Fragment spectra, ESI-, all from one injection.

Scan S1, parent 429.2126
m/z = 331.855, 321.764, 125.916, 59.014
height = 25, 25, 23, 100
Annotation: The ion is C21H33O9-. A better scan would help confirm this. The spectrum may be mixed. It comes off at 10.0 min. Energy setting: 30.
Annotated peaks: 59.014 = C2H3O2-

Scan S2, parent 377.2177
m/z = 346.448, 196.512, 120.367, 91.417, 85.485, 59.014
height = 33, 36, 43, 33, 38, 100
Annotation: The ion is C18H33O8-. A better scan would help confirm this. Much of the strong signal is not assigned to this ion. The spectrum may be mixed. It comes off at 10.0 min. Energy setting: 30.

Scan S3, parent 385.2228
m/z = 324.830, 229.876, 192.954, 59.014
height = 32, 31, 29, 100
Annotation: Tentative composition C20H33O7-. The spectrum may be mixed. It comes off at 10.0 min. Energy setting: 30.
Annotated peaks: 59.014 = C2H3O2-

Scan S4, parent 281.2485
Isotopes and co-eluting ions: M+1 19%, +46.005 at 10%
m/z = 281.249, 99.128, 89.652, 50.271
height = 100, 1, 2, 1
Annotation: The ion is C18H33O2-. A better scan would help confirm this. It comes off at 10.0 min. Energy setting: 30.

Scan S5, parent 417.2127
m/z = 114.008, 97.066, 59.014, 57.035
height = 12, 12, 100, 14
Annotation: The ion is C20H33O9-. A better scan would help confirm this. The spectrum may be mixed. It comes off at 10.0 min. Energy setting: 30.
Annotated peaks: 57.035 = C3H5O- | 59.014 = C2H3O2- | 97.066 = C6H9O-

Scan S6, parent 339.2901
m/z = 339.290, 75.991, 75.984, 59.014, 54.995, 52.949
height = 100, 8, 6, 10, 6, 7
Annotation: Tentative composition C21H39O3-. The spectrum may be mixed. It comes off at 10.0 min. Energy setting: 30.

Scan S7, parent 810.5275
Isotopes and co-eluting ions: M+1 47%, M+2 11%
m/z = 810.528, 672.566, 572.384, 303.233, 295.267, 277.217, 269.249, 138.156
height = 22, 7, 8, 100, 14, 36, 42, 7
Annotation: Tentative composition C44H77NO10P-. It comes off at 10.0 min. Energy setting: 30.
Annotated peaks: 269.249 = C17H33O2- | 277.217 = C18H29O2- | 303.233 = C20H31O2- | 810.528 = precursor

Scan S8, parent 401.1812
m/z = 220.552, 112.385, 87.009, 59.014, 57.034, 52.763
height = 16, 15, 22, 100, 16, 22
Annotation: The ion is C19H29O9-. The spectrum may be mixed. It comes off at 10.0 min. Energy setting: 30.
Annotated peaks: 57.034 = C3H5O- | 59.014 = C2H3O2- | 87.009 = C3H3O3-

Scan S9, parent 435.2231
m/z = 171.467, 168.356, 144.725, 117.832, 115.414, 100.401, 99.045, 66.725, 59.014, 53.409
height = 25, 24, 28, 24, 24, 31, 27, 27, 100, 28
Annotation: Tentative composition C20H35O10-. A better scan would help confirm this. Much of the strong signal is not assigned to this ion. The spectrum may be mixed. It comes off at 10.0 min. Energy setting: 30.

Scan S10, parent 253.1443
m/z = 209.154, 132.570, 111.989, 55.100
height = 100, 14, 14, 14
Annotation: C14H21O4-; most likely C14H22O4 as [M-H]-. No structure assigned. A better scan would help confirm this. The spectrum may be mixed. It comes off at 10.0 min. Energy setting: 30.
Chance of each structure for C14H22O4 [M-H]-: C=C1C(=O)OC(CCCCCCCC)C1C(=O)O: 23% | 4-methyl-2-octyl-5-oxo-2H-furan-3-carboxylic acid, CCCCCCCCC1OC(=O)C(C)=C1C(=O)O: 3% | something else: 74%
Annotated peaks: 209.154 = C13H21O2- (CO2 lost)

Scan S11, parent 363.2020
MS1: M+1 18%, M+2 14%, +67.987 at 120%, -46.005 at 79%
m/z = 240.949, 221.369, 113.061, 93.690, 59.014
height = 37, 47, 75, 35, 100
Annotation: The ion is C17H31O8-. It comes off at 10.0 min. Energy setting: 30.
Annotated peaks: 59.014 = C2H3O2- | 113.061 = C6H9O2-

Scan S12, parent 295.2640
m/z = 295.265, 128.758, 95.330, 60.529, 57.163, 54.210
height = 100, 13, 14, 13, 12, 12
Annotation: Tentative composition C19H35O2-. A better scan would help confirm this. The spectrum may be mixed. It comes off at 10.0 min. Energy setting: 30.

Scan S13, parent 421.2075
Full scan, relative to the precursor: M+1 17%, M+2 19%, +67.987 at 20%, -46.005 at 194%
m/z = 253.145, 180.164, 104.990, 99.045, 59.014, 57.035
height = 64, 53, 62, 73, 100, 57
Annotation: Tentative composition C19H33O10-. A better scan would help confirm this. It comes off at 10.0 min. Energy setting: 30.
Annotated peaks: 57.035 = C3H5O- | 59.014 = C2H3O2- | 99.045 = C5H7O2- | 253.145 = C14H21O4- (C5H12O6 lost)

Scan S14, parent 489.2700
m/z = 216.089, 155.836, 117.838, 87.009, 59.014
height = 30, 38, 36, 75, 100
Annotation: Tentative composition C24H41O10-. Another ion of the same compound would help confirm this. The spectrum may be mixed. It comes off at 10.0 min. Energy setting: 30.
Annotated peaks: 59.014 = C2H3O2- | 87.009 = C3H3O3-

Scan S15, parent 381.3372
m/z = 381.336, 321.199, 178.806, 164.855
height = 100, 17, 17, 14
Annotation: Tentative composition C24H45O3-. A better scan would help confirm this. The spectrum may be mixed. It comes off at 10.0 min. Energy setting: 30.

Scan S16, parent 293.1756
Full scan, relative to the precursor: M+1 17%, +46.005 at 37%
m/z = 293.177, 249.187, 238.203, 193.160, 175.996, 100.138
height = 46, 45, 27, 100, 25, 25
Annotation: C17H25O4-; most likely C17H26O4 as [M-H]-. No structure assigned. It comes off at 10.0 min. Energy setting: 30.
Annotated peaks: 193.160 = C13H21O- (C4H4O3 lost) | 249.187 = C16H25O2- (CO2 lost) | 293.177 = precursor

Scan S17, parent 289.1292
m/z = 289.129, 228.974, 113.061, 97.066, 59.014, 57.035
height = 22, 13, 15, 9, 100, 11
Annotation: Tentative composition C13H21O7-. The spectrum may be mixed. It comes off at 10.1 min. Energy setting: 30.
Annotated peaks: 57.035 = C3H5O- | 59.014 = C2H3O2- | 97.066 = C6H9O- (C7H12O6 lost) | 113.061 = C6H9O2- (C7H12O5 lost) | 289.129 = precursor

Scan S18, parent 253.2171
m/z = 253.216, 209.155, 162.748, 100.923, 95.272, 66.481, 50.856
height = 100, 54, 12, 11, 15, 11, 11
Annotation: The ion is C16H29O2-. A better scan would help confirm this. The spectrum may be mixed. It comes off at 10.1 min. Energy setting: 30.

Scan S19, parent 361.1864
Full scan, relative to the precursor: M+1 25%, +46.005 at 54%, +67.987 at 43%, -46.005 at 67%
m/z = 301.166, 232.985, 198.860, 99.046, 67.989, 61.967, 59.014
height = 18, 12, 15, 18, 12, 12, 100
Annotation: Tentative composition C17H29O8-. It comes off at 10.1 min. Energy setting: 30.
Annotated peaks: 59.014 = C2H3O2- | 67.989 = C3O2-• | 99.046 = C5H7O2- | 301.166 = C15H25O6- (C2H4O2 lost)

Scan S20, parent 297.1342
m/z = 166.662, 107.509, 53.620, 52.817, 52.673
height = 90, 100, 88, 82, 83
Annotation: Tentative composition C15H21O6-. A better scan would help confirm this. The spectrum may be mixed. It comes off at 10.1 min. Energy setting: 30.

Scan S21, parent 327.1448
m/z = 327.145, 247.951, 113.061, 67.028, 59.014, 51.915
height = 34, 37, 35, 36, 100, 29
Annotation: Tentative composition C16H23O7-. A better scan would help confirm this. The spectrum may be mixed. It comes off at 10.1 min. Energy setting: 30.
Annotated peaks: 59.014 = C2H3O2- | 113.061 = C6H9O2- | 327.145 = precursor

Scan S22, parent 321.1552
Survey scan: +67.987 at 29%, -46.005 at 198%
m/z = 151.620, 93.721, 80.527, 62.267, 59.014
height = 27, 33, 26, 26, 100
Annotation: The ion is C14H25O8-. A better scan would help confirm this. Much of the strong signal is not assigned to this ion. It comes off at 10.1 min. Energy setting: 30.

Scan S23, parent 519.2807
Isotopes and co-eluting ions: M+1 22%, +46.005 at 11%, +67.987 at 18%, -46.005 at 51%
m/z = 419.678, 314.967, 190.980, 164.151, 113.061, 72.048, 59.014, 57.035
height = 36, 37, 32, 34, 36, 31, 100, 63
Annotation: Tentative composition C25H43O11-. A better scan would help confirm this. It comes off at 10.1 min. Energy setting: 30.
Annotated peaks: 57.035 = C3H5O- | 59.014 = C2H3O2- | 113.061 = C6H9O2-

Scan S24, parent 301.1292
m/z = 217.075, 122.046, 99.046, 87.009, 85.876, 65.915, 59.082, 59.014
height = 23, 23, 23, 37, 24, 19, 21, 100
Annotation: The ion is C14H21O7-. A better scan would help confirm this. The spectrum may be mixed. It comes off at 10.1 min. Energy setting: 30.
Annotated peaks: 59.014 = C2H3O2- | 87.009 = C3H3O3- | 99.046 = C5H7O2-

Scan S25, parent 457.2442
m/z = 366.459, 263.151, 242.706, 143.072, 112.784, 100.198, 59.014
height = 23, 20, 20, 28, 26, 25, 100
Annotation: Tentative composition C23H37O9-. A better scan would help confirm this. The spectrum may be mixed. It comes off at 10.1 min. Energy setting: 30.

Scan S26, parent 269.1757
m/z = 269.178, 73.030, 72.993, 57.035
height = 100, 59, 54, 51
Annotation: C15H25O4-; most likely C15H26O4 as [M-H]-. No structure assigned. The spectrum may be mixed. It comes off at 10.1 min. Energy setting: 30.
Annotated peaks: 57.035 = C3H5O- | 72.993 = C2HO3- (C13H24O lost) | 73.030 = C3H5O2- (C12H20O2 lost) | 269.178 = precursor

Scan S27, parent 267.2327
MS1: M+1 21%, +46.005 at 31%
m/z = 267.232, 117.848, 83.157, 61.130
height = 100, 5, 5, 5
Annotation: The ion is C17H31O2-. A better scan would help confirm this. It comes off at 10.1 min. Energy setting: 30.

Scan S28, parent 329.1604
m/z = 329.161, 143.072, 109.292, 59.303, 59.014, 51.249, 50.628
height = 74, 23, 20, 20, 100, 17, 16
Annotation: Tentative composition C16H25O7-. A better scan would help confirm this. The spectrum may be mixed. It comes off at 10.1 min. Energy setting: 30.
Annotated peaks: 59.014 = C2H3O2- | 143.072 = C7H11O3- (C9H14O4 lost) | 329.161 = precursor

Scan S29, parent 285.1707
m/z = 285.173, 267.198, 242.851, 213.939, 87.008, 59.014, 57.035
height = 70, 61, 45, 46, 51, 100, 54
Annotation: Tentative composition C15H25O5-. The spectrum may be mixed. It comes off at 10.1 min. Energy setting: 30.
Annotated peaks: 57.035 = C3H5O- | 59.014 = C2H3O2- | 87.008 = C3H3O3- (C12H22O2 lost) | 285.173 = precursor

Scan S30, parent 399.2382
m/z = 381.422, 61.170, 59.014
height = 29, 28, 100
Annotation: The ion is C21H35O7-. A better scan would help confirm this. The spectrum may be mixed. It comes off at 10.1 min. Energy setting: 30.
Annotated peaks: 59.014 = C2H3O2-

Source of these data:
Species: Caenorhabditis elegans
Mass spectrometer: Thermo Orbitrap ID-X Tribrid
Genotype: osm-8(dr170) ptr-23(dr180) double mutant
Material: whole worms (day 1 adults)
Time: day 1 adult
Medium: NGM plates with OP50, 51 mM NaCl
Method: negative mode lipidomics, C18
Sample: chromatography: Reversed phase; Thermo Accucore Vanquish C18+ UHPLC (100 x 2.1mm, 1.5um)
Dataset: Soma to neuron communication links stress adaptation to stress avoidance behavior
